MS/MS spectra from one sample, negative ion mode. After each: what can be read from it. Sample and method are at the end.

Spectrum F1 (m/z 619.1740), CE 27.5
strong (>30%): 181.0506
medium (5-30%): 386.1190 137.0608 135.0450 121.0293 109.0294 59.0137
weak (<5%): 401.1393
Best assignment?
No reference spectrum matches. No confident formula. Low-mass fragments fit 109.0294 C6H5O2-, 59.0137 C2H3O2-.

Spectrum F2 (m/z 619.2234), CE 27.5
strong (>30%): 293.1239 89.0244 [C3H5O3-] 59.0137 [C2H3O2-]
medium (5-30%): 163.0401 [C9H7O3-] 119.0502 [C8H7O-] 119.0351 [C4H7O4-] 113.0246 [C5H5O3-] 101.0243 [C4H5O3-] 96.9600 85.0295 [C4H5O2-] 71.0138 [C3H3O2-] 61.9884
weak (<5%): 294.1265 179.0549
What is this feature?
C27H39O16-; most likely C27H40O16 as [M-H]-. No structure assigned.

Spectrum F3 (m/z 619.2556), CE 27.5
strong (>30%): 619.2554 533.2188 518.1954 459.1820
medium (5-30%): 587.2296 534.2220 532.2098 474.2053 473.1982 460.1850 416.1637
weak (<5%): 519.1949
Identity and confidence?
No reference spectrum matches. Formula candidates: C27H43N2O12S- (score 0.09, explains 98%). Precursor loses C6H10O4 to 473.1982.

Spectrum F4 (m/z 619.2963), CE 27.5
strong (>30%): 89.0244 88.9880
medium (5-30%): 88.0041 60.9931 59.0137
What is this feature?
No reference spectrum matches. No confident formula. Low-mass fragments fit 89.0244 C3H5O3-, 59.0137 C2H3O2-.

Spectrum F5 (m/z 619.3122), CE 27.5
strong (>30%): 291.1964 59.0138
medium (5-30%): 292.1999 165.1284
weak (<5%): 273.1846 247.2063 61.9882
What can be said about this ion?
Composition C33H47O11-; not identified further.

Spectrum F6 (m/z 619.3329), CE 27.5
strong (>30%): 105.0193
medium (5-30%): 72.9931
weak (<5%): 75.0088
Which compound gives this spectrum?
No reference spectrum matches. Formula candidates: C35H47N4O4S- (score 0.16, explains 96%). Low-mass fragments fit 105.0193 C3H5O4-, 72.9931 C2HO3-.

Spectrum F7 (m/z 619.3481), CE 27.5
strong (>30%): 277.2170 59.0138 [C2H3O2-]
medium (5-30%): 397.2746
weak (<5%): 278.2199
Identity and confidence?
C34H51O10-; most likely C32H48O8 as [M+CH3COO]-. No structure assigned. Likely class: Fatty Acyls.
Chance of each structure for C32H48O8 [M+CH3COO]-: CCC=CCC=CCC=CCCCCCCCC(=O)OCCc1ccc(OC2OC(CO)C(O)C(O)C2O)cc1 (in silico) (0.15); not listed (0.85)

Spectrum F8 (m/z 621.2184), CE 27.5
strong (>30%): 309.1344 [C16H21O6-] 205.1235 [C13H17O2-] 75.0087 [C2H3O3-] 59.0138 [C2H3O2-]
medium (5-30%): 471.1870 267.1225 249.1133 [C14H17O4-] 223.1339 [C13H19O3-] 187.1139 [C13H15O-] 161.1335 [C12H17-] 153.0557 [C8H9O3-] 114.9342 113.0247 [C5H5O3-] 111.0085 [C5H3O3-] 101.0243 [C4H5O3-] 99.0813 [C6H11O-] 89.0242 [C3H5O3-] 85.0294 [C4H5O2-] 73.0293 [C3H5O2-] 71.0566 71.0138 [C3H3O2-] 61.9882
weak (<5%): 399.1222 171.1024 [C9H15O3-] 161.0456 [C6H9O5-] 127.0768 [C7H11O2-] 123.0455 [C7H7O2-] 83.0141 [C4H3O2-]
What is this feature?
Tentative composition C30H37O14-.

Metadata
Species named by the depositors: Bletilla striata
Instrument: Q Exactive
Dataset: Reference metabolome of Bletilla striata, several tissues, redundant spectra removed
